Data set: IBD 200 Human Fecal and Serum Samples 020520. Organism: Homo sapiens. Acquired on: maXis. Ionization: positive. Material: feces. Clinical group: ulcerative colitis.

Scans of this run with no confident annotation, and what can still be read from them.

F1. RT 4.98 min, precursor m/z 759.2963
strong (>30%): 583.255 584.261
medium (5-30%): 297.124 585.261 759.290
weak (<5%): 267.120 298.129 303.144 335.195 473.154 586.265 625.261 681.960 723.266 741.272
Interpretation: C39H43N4O12+; most likely C39H42N4O12 as [M+H]+. No structure assigned.

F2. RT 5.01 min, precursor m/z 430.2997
strong (>30%): 107.085 [C8H11+] 157.098 158.080 [C7H12NO3+] 199.144 209.131 [C16H17+] 213.161 [C16H21+] 227.141 [C16H19O+] 319.244 337.252 412.282 [C26H38NO3+ loss of H2O]
medium (5-30%): 76.038 [C2H6NO2+] 105.069 [C8H9+] 119.085 [C9H11+] 133.101 [C10H13+] 145.100 [C11H13+] 147.114 159.117 161.134 171.114 173.130 [C13H17+] 175.111 [C12H15O+] 183.114 [C14H15+] 185.131 [C14H17+] 187.111 [C13H15O+] 187.147 [C14H19+] 189.125 [C13H17O+] 197.133 200.150 201.162 [C15H21+] 215.177 [C16H23+] 225.163 [C17H21+] 227.176 [C17H23+] 295.239 [C22H31+ loss of C4H9NO4] 309.258 320.243 338.255
Interpretation: Ion formula C26H40NO4+; adduct and structure open. Class: Steroids and steroid derivatives.

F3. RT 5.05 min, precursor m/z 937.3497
strong (>30%): 299.139 475.172
medium (5-30%): 300.140 413.290 466.313 476.171 477.164 488.300 510.282
weak (<5%): 397.188 430.284 432.307 [C26H42NO4+] 467.317 504.270 553.753
Interpretation: C45H53N4O18+; most likely C45H52N4O18 as [M+H]+. No structure assigned. A better scan would help confirm this.
Ranked candidates for C45H52N4O18 [M+H]+: Bilirubin diglucuronide, C=CC1=C(C)C(=Cc2[nH]c(Cc3[nH]c(C=C4NC(=O)C(C)=C4C=C)c(C)c3CCC(=O)OC3OC(C(=O)O)C(O)C(O)C3O)c(CCC(=O)OC3OC(C(=O)O)C(O)C(O)C3O)c2C)NC1=O (0.22); C=CC1=C(C)C(OC(=O)C2OC(O)C(O)C(O)C2O)=NC1=Cc1[nH]c(Cc2[nH]c(C=C3N=C(OC(=O)C4OC(O)C(O)C(O)C4O)C(C=C)=C3C)c(C)c2CCC(=O)O)c(CCC(=O)O)c1C (0.03); none of these (0.75)
